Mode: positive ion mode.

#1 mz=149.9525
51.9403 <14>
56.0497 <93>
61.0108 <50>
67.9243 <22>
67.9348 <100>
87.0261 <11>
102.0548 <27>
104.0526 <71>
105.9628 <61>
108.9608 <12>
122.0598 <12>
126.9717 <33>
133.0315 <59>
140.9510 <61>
Likely inorganic or metal-containing ion. This scan alone may not settle the call. (p = 0.78). tR 344 s.

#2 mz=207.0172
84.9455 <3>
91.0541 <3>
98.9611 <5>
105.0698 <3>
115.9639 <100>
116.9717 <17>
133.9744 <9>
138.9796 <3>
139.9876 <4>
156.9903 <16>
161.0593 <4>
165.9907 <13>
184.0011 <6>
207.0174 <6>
Likely inorganic or metal-containing ion. (p = 0.80). tR 344 s.

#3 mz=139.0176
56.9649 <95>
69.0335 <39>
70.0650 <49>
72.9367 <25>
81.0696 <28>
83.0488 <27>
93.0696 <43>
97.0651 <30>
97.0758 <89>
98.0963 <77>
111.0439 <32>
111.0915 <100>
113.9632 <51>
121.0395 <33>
Likely inorganic or metal-containing ion. This scan alone may not settle the call. (p = 0.78). tR 345 s.

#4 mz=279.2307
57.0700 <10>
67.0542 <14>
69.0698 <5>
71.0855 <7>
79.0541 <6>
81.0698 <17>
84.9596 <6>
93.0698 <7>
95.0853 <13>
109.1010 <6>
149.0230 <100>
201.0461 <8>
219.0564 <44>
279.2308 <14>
Composition C18H31O2+; not identified further. Much of the strong signal is not assigned to this ion. tR 345 s.

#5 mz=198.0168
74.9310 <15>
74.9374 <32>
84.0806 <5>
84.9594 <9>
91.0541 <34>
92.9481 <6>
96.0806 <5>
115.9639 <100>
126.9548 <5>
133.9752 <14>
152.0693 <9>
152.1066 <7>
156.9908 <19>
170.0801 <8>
Likely inorganic or metal-containing ion. This scan alone may not settle the call. (p = 0.78). tR 346 s.

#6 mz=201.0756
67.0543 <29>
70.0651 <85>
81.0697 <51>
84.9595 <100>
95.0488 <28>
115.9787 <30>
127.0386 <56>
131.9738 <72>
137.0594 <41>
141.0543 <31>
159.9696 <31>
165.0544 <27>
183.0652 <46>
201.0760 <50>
Precursor loses H2O to 183.0652, 2 H2O to 165.0544, C2H4O2 to 141.0543, CH2O2 + H2O to 137.0594. Low-mass fragments fit 141.0543 C7H9O3+, 127.0386 C6H7O3+, 95.0488 C6H7O+, 81.0697 C6H9+, 70.0651 C4H8N+, 67.0543 C5H7+. tR 346 s.

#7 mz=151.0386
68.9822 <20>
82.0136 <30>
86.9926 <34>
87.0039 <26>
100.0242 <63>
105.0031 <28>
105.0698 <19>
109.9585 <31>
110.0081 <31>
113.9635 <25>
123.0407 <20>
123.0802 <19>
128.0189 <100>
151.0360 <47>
Best ion formula, uncertain: C8H7O3+. May be an in-source fragment. Much of the strong signal is not assigned to this ion. tR 346 s.

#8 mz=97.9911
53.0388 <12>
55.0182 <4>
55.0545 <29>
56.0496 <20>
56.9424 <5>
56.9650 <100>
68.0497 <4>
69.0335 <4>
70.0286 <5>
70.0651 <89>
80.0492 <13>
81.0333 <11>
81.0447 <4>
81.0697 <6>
Not annotated. tR 347 s.

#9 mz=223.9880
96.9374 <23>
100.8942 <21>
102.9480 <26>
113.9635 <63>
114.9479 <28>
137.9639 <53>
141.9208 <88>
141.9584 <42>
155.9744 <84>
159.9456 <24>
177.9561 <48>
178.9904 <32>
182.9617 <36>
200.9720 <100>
Likely inorganic or metal-containing ion. (p = 0.80). tR 347 s.

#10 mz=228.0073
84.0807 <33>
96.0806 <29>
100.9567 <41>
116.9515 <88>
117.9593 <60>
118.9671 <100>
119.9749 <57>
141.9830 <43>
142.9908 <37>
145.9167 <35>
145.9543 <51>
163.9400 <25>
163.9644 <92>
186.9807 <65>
Likely inorganic or metal-containing ion. (p = 0.80). tR 348 s.

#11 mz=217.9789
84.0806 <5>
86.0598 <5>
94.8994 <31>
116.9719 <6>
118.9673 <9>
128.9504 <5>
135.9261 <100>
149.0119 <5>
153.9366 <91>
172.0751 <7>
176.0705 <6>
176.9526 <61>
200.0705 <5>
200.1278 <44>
Likely inorganic or metal-containing ion. This scan alone may not settle the call. (p = 0.78). tR 348 s.

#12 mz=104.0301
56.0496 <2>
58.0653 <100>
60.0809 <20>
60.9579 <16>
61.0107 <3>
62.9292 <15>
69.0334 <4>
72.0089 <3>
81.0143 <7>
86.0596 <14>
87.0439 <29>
Unknown. tR 348 s.

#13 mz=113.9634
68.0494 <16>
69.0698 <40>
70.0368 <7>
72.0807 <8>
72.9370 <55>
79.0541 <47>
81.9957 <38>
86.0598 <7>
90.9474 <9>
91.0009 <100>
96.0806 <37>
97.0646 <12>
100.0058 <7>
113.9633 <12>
Reads as iron adduct ion (FeC2H4NO+). This scan alone may not settle the call. (p = 0.93). tR 349 s.

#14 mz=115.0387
55.0181 <3> "C3H3O+ (loss of C2H4O2)"
59.0493 <55> "C3H7O+ (loss of C2O2)"
67.0291 <5>
69.0335 <10> "C4H5O+ (loss of CH2O2)"
69.0698 <7>
70.0651 <6>
73.9888 <3>
80.0574 <4>
82.9940 <21>
87.0439 <64> "C4H7O2+ (loss of CO)"
91.9993 <63>
97.0282 <4> "C5H5O2+ (loss of H2O)"
104.0079 <5>
115.0387 <100> "precursor"
Ion C5H7O3+, likely [M+H]+ of C5H6O3; structure open. (p = 0.73). tR 349 s.
Ranked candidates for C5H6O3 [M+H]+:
3,3-dimethyloxetane-2,4-dione, CC1(C)C(=O)OC1=O 0.07
Methylsuccinic anhydride, CC1CC(=O)OC1=O 0.04
something else 0.89

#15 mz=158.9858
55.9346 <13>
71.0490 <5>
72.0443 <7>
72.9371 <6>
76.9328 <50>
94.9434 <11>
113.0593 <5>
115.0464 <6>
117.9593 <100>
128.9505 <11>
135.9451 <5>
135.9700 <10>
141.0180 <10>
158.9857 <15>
Reads as chromium adduct ion (CrC3H6N3Na+). (p = 0.72). tR 350 s.

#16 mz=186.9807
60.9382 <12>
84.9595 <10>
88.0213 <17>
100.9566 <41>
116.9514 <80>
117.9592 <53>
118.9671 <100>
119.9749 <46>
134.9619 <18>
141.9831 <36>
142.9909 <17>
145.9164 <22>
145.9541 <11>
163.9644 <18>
Likely inorganic or metal-containing ion. (p = 0.80). tR 350 s.

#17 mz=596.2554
81.0697 <13> "C6H9+"
105.0697 <7> "C8H9+"
119.0853 <14> "C9H11+"
126.0217 <63> "C2H8NO3S+"
145.1012 <7> "C11H13+"
157.1009 <15> "C12H13+"
159.1164 <14> "C12H15+"
199.1476 <16> "C15H19+"
209.1319 <17> "C16H17+"
227.1429 <14> "C16H19O+"
319.2406 <20> "C24H31+"
337.2512 <38> "C24H33O+"
462.2661 <100>
480.2733 <20>
Best ion formula, uncertain: C26H46NO10S2+. Likely class: Steroids and steroid derivatives. (p = 0.90). tR 350 s.

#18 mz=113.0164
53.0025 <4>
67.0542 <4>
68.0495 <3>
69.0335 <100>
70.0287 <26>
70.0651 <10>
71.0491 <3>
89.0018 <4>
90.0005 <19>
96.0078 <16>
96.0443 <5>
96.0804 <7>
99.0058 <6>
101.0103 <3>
Unknown. tR 351 s.

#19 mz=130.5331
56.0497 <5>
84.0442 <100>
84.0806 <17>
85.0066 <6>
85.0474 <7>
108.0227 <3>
Unknown. tR 351 s.

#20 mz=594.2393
126.0218 <84> "C2H8NO3S+"
157.1010 <18> "C12H13+"
183.1164 <15> "C14H15+"
199.1480 <12> "C15H19+"
208.0636 <25> "C7H14NO4S+"
209.1324 <11> "C16H17+"
235.1483 <12> "C18H19+"
317.2272 <12>
335.2362 <55> "C24H31O+"
353.2470 <12> "C24H33O2+"
460.2516 <42>
478.2618 <100>
517.1874 <19>
553.2083 <17>
Ion C26H44NO10S2+, likely [M+H]+ of C26H43NO10S2; structure open. (p = 0.79). tR 352 s.
Ranked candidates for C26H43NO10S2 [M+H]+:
CC(CCC(=O)NCCS(=O)(=O)O)C1CCC2C3C(=O)CC4CC(OS(=O)(=O)O)CCC4(C)C3CC(O)C12C (in silico) 0.14
something else 0.86

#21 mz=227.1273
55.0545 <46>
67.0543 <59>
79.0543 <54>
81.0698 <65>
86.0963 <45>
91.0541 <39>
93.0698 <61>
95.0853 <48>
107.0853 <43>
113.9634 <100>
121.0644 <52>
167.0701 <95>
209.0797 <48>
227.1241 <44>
Precursor loses C5H8O4 to 95.0853, C6H10O4 to 81.0698. Low-mass fragments fit 167.0701 C9H11O3+, 121.0644 C8H9O+, 107.0853 C8H11+, 95.0853 C7H11+, 93.0698 C7H9+, 91.0541 C7H7+, 86.0963 C5H12N+, 81.0698 C6H9+, 79.0543 C6H7+, 67.0543 C5H7+, 55.0545 C4H7+. tR 353 s.

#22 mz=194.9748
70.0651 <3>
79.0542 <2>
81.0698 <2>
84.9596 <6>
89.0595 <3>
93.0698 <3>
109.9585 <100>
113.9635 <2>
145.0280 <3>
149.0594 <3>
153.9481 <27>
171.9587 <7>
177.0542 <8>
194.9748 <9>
Likely inorganic or metal-containing ion. This scan alone may not settle the call. (p = 0.78). tR 353 s.

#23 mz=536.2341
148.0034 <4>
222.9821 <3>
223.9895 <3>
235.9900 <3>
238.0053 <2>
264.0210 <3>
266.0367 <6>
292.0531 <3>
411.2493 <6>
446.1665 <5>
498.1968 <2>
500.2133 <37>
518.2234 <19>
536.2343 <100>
Precursor loses H2O to 518.2234, 2 H2O to 500.2133. tR 353 s.

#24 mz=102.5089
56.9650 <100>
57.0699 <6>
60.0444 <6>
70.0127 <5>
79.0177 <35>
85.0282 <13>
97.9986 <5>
No confident match or formula. tR 354 s.

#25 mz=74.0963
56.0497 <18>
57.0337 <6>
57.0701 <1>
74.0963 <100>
Best ion formula, uncertain: C4H12N+. tR 355 s.

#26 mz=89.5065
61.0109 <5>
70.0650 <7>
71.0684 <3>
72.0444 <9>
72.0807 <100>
No confident match or formula. tR 356 s.

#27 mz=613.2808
105.0697 <12> "C8H9+"
126.0218 <68> "C2H8NO3S+"
145.1008 <12> "C11H13+"
157.1012 <14> "C12H13+"
159.1166 <16> "C12H15+"
199.1483 <12> "C15H19+"
208.0638 <12> "C7H14NO4S+"
209.1322 <28>
227.1428 <18> "C16H19O+"
319.2417 <22>
337.2522 <37>
462.2667 <100>
480.2771 <47>
498.2878 <33>
Composition C26H49N2O10S2+; not identified further. (p = 0.97). tR 357 s.

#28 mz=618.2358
148.0036 <100>
337.2517 <2>
359.2338 <5>
377.2477 <2>
395.2545 <31>
395.3019 <2>
413.2621 <2>
484.2465 <16>
502.2584 <24> "C25H42O8S+•"
520.2708 <50> "C26H43NNaO6S+ (loss of H2O4S)"
538.2788 <11> "C26H45NNaO7S+ (loss of SO3)"
Tentatively 3-Sulfocholyltaurine, CC(CCC(=O)NCCS(=O)(=O)O)C1CCC2C3C(O)CC4CC(OS(=O)(=O)O)CCC4(C)C3CC(O)C12C or a related isomer (C26H45NO10S2, [M+Na]+). Likely class: Steroids and steroid derivatives. (p = 0.52). tR 357 s.
Ranked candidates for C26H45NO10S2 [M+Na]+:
3-Sulfocholyltaurine, CC(CCC(=O)NCCS(=O)(=O)O)C1CCC2C3C(O)CC4CC(OS(=O)(=O)O)CCC4(C)C3CC(O)C12C 0.14
CC(CCC(=O)NCCS(=O)(=O)O)C1CCC2C3C(OS(=O)(=O)O)CC4CC(O)CCC4(C)C3CC(O)C12C 0.09
CC(CCC(=O)NCCS(=O)(=O)O)C1CCC2C3C(OS(=O)(=O)O)C(O)C4CC(O)CCC4(C)C3CCC12C 0.07
something else 0.70

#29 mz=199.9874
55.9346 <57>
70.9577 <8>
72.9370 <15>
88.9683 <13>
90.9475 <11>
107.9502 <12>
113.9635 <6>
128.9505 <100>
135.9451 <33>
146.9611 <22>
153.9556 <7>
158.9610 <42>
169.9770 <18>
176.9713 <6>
Likely inorganic or metal-containing ion. (p = 0.80). tR 357 s.

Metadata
Organism: Mus musculus
Instrument: Q Exactive
This injection: material: stomach tissue; method: C8 reverse phase, positive ESI, Q Exactive Plus, ddMS2
Dataset: Mice GIMap Stomach Positive
MassIVE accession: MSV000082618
